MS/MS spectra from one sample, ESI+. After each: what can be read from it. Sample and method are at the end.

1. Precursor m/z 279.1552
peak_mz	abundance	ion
56.0499	8	C3H6N+
57.0340	4	C3H5O+
80.9482	3
104.0706	91	C4H10NO2+
122.0812	43	C4H12NO3+
128.0706	12	C6H10NO2+
132.0655	48	C5H10NO3+
134.0810	2
146.0812	15	C6H12NO3+
148.0968	100	C6H14NO3+
158.0811	31	C7H12NO3+
174.0988	2
176.0920	4	C7H14NO4+
279.1552	46	C11H23N2O6+ (precursor)
Interpretation: C11H23N2O6+; most likely C11H22N2O6 as [M+H]+. No structure assigned. tR 17 s.

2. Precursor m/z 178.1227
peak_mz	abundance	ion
56.0499	2	C3H6N+
57.0342	1
58.0656	22	C3H8N+
59.0734	2
74.0602	3	C3H8NO+
86.0600	3	C4H8NO+ loss of C7H8
91.0542	16	C7H7+ loss of C4H9NO
104.0704	3
116.0710	1
118.0862	47
118.8804	3
119.0491	57	C8H7O+ loss of C3H9N
131.0503	2
132.0655	2
134.0817	9
158.0378	6
160.0963	2
163.9376	1
167.0424	2
178.1224	100	C11H16NO+ (precursor)
Interpretation: Best ion formula, uncertain: C11H16NO+. tR 17 s.
Ranked candidates for C11H16NO [M]+: 34% trimethyl(phenacyl)azanium, C[N+](C)(C)CC(=O)c1ccccc1 | 10% (2-formylphenyl)methyl-trimethylazanium, C[N+](C)(C)Cc1ccccc1C=O | 56% something else

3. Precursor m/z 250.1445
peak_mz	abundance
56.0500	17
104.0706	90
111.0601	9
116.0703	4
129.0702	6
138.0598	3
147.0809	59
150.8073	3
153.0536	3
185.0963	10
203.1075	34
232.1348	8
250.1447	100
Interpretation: Candidate ion formulas, none certain: C14H20NO3+ (75% of fragment height). The first would be C14H19NO3 as [M+H]+. Assuming C14H20NO3+: assigned ions: 203.1075 C13H15O2+, 185.0963 C13H13O+, 147.0809 C10H11O+, 129.0702 C10H9+, 116.0703 C5H10NO2+, 104.0706 C4H10NO2+, 56.0500 C3H6N+. tR 19 s.

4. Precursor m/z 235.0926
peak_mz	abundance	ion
56.0500	25	C3H6N+
74.0603	3
86.0601	3
88.0394	3
102.0549	100	C4H8NO2+ from *CCNCC(=O)O
114.0549	4
132.0655	29	C5H10NO3+
143.0814	3
160.0604	37	C6H10NO4+ from *CCN(CC(=O)O)CC(=O)O
171.0765	2
189.0869	20	C7H13N2O4+ loss of CH2O2
217.0820	14	C8H13N2O5+ loss of H2O
235.0924	25	C8H15N2O6+ (precursor)
Interpretation: Likely Ethylenediaminetriacetic acid, O=C(O)CNCCN(CC(=O)O)CC(=O)O (C8H14N2O6, [M+H]+). Likely class: Carboxylic acids and derivatives. tR 24 s.
Ranked candidates for C8H14N2O6 [M+H]+: 71% Ethylenediaminetriacetic acid, O=C(O)CNCCN(CC(=O)O)CC(=O)O | 29% something else

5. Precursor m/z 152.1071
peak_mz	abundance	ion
58.0656	3	C3H8N+ loss of C6H6O
59.0734	3
92.9002	4
124.0754	3	C7H10NO+ loss of C2H4
124.1121	26	C8H14N+ loss of CO
152.1070	100	C9H14NO+ (precursor)
Interpretation: C9H14NO+; most likely C9H13NO as [M+H]+. No structure assigned. tR 28 s.
Ranked candidates for C9H13NO [M+H]+: 12% 2-azaspiro[4.5]dec-3-en-1-one, O=C1NC=CC12CCCCC2 | 7% N-[(3E,5Z)-hepta-1,3,5-trien-3-yl]-N-methylformamide, C=CC(=CC=CC)N(C)C=O | 3% N-[(3E,5Z)-hepta-1,3,5-trien-4-yl]-N-methylformamide, C=CC=C(C=CC)N(C)C=O | 78% something else

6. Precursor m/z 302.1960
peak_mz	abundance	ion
54.8983	3
55.9347	4
62.0603	6	C2H8NO+
70.0655	17	C4H8N+
81.0700	10	C6H9+
99.0918	4
102.0913	100	C5H12NO+
111.0919	5
112.0995	68
116.9509	7
123.1169	33	C9H15+
130.9662	6
157.0060	5
162.0759	9	C6H12NO4+
172.0299	5
189.0324	4
202.1074	16	C9H16NO4+
217.0268	11
243.0038	5
302.1955	68	C15H28NO5+ (precursor)
Interpretation: Best ion formula, uncertain: C15H28NO5+. tR 31 s.
Ranked candidates for C15H27NO5 [M+H]+: 15% CC1(C)CC(OC(=O)CCC(=O)O)CC(C)(C)N1CCO | 4% CC1(C)CC(O)CC(C)(C)N1CCOC(=O)CCC(=O)O | 81% something else

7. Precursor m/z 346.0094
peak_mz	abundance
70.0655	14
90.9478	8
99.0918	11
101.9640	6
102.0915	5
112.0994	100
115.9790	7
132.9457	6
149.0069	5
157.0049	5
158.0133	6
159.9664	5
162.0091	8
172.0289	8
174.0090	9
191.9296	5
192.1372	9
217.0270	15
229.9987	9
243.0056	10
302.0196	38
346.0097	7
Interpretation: Neutral losses: CO2 to 302.0196. By mass alone: 102.0915 C5H12NO+, 99.0918 C5H11N2+, 70.0655 C4H8N+. tR 40 s.

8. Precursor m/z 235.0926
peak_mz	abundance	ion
56.0500	27	C3H6N+
86.0603	3
102.0550	100	C4H8NO2+ from *CCNCC(=O)O
132.0656	32	C5H10NO3+
143.0811	3
151.1497	3
160.0603	38	C6H10NO4+ from *CCN(CC(=O)O)CC(=O)O
189.0872	20	C7H13N2O4+ loss of CH2O2
217.0826	12	C8H13N2O5+ loss of H2O
235.0920	28	C8H15N2O6+ (precursor)
Interpretation: Likely Ethylenediaminetriacetic acid, O=C(O)CNCCN(CC(=O)O)CC(=O)O (C8H14N2O6, [M+H]+). tR 46 s.
Ranked candidates for C8H14N2O6 [M+H]+: 71% Ethylenediaminetriacetic acid, O=C(O)CNCCN(CC(=O)O)CC(=O)O | 29% something else

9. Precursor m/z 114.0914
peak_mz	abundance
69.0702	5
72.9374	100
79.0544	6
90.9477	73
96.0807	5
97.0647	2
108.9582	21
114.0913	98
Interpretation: Best ion formula, uncertain: C6H12NO+. Much of the strong signal is not assigned to this ion. tR 54 s.

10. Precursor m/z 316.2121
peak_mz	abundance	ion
67.9301	6
69.8791	5
85.0646	8	C5H9O+
99.0442	7	C5H7O2+
159.0651	24	C7H11O4+
176.0915	30	C7H14NO4+
216.1234	100	C10H18NO4+
233.8395	7
316.2112	98	C16H30NO5+ (precursor)
Interpretation: Tentatively COC(=O)CCC(=O)OCCN1C(C)(C)CC(O)CC1(C)C (C16H29NO5, [M+H]+). tR 65 s.
Ranked candidates for C16H29NO5 [M+H]+: 64% COC(=O)CCC(=O)OCCN1C(C)(C)CC(O)CC1(C)C | 6% C=C(CC(=O)OC)OOCCN1C(C)(C)CC(O)CC1(C)C | 3% COC(=O)CCC(=O)OCCN1C(C)(C)CCC(O)C1(C)C | 27% something else

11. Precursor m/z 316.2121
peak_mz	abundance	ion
57.0703	4	C4H9+
84.0809	4	C5H10N+
85.0647	6	C5H9O+
99.0437	3
102.0912	6	C5H12NO+
115.0386	4	C5H7O3+
123.1166	9	C9H15+
144.0667	4
159.0652	27	C7H11O4+
176.0915	18	C7H14NO4+
216.1230	89	C10H18NO4+
283.9799	3
316.2117	100	C16H30NO5+ (precursor)
Interpretation: Tentatively COC(=O)CCC(=O)OCCN1C(C)(C)CC(O)CC1(C)C (C16H29NO5, [M+H]+). tR 87 s.
Ranked candidates for C16H29NO5 [M+H]+: 66% COC(=O)CCC(=O)OCCN1C(C)(C)CC(O)CC1(C)C | 6% C=C(CC(=O)OC)OOCCN1C(C)(C)CC(O)CC1(C)C | 3% COC(=O)CCC(=O)OCCN1C(C)(C)CCC(O)C1(C)C | 25% something else

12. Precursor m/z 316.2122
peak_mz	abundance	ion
52.9554	2
62.0604	7	C2H8NO+
81.0702	6	C6H9+
87.8657	2
102.0913	100	C5H12NO+
123.1171	22	C9H15+
316.2112	41	C16H30NO5+ (precursor)
Interpretation: C16H30NO5+; most likely C16H29NO5 as [M+H]+. No structure assigned. tR 116 s.
Ranked candidates for C16H29NO5 [M+H]+: 11% COC(=O)CCC(=O)OCCN1C(C)(C)CC(O)CC1(C)C | 3% CC1(C)CC(OC(=O)CCCC(=O)O)CC(C)(C)N1CCO (in silico) | 3% COC(=O)CCC(=O)OC1CC(C)(C)N(CCO)C(C)(C)C1 (in silico) | 83% something else

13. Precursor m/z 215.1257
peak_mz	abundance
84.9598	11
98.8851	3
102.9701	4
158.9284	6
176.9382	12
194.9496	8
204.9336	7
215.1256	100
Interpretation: Reads as inorganic or metal-containing ion. tR 117 s.

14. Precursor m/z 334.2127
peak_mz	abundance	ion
53.0243	4
86.0601	90	C4H8NO+
164.1070	100	C10H14NO+
216.1698	4	C10H22N3O2+
249.1598	35	C14H21N2O2+ loss of C4H7NO
334.2126	63	C18H28N3O3+ (precursor)
Interpretation: C18H28N3O3+; most likely C18H27N3O3 as [M+H]+. No structure assigned. tR 148 s.

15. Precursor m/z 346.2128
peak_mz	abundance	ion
52.9916	4
78.9616	4
84.0446	7	C4H6NO+
112.0987	6
122.0965	6	C8H12N+
124.0757	30	C7H10NO+
126.0913	34	C7H12NO+
138.0921	5	C8H12NO+
150.0913	42	C9H12NO+
152.1070	86	C9H14NO+
176.1070	100	C11H14NO+
178.1226	21	C11H16NO+
179.9795	5
261.1602	41	C15H21N2O2+ loss of C4H7NO
346.2149	6	C19H28N3O3+ (precursor)
Interpretation: Best ion formula, uncertain: C19H28N3O3+. tR 148 s.

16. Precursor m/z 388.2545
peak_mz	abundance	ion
57.0323	5
68.9695	5
76.9192	5
89.0598	100	C4H9O2+ from *CCOCCO
107.8510	5
133.0858	67	C6H13O3+ from *CCOCCOCCO
177.1123	15	C8H17O4+ from *CCOCCOCCOCCO
371.2299	25
Interpretation: Likely Octaethylene glycol, OCCOCCOCCOCCOCCOCCOCCOCCO (C16H34O9, [M+NH4]+). Likely class: Organooxygen compounds. tR 148 s.
Ranked candidates for C16H34O9 [M+NH4]+: 90% Octaethylene glycol, OCCOCCOCCOCCOCCOCCOCCOCCO | 10% something else

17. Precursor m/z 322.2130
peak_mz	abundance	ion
50.9845	2
58.9406	2
70.0656	3	C4H8N+
77.9283	2
98.0600	57	C5H8NO+
102.0915	16	C5H12NO+
123.1167	9	C9H15+
152.1070	35	C9H14NO+
189.8290	3
193.1385	17
202.1075	8
220.9184	3
237.1599	68	C13H21N2O2+ loss of C4H7NO
260.1139	5
304.7593	3
322.2129	100	C17H28N3O3+ (precursor)
Interpretation: C17H28N3O3+; most likely C17H27N3O3 as [M+H]+. No structure assigned. tR 150 s.

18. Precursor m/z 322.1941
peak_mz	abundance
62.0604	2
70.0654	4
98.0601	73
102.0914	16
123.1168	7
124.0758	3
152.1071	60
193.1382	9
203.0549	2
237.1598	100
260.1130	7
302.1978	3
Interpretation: By mass alone: 152.1071 C9H14NO+, 123.1168 C9H15+, 102.0914 C5H12NO+, 98.0601 C5H8NO+. tR 152 s.

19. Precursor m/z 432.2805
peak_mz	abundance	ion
89.0598	100	C4H9O2+ from *CCOCCO
94.9996	4
133.0859	64	C6H13O3+ from *CCOCCOCCO
177.1119	18	C8H17O4+ from *CCOCCOCCOCCO
415.2549	9	C18H39O10+ loss of NH3
Interpretation: Likely Nonaethylene glycol, OCCOCCOCCOCCOCCOCCOCCOCCOCCO (C18H38O10, [M+NH4]+). Likely class: Organooxygen compounds. tR 157 s.
Ranked candidates for C18H38O10 [M+NH4]+: 88% Nonaethylene glycol, OCCOCCOCCOCCOCCOCCOCCOCCOCCO | 12% something else

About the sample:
Source given for the study: environmental samples
Instrument: Q Exactive
This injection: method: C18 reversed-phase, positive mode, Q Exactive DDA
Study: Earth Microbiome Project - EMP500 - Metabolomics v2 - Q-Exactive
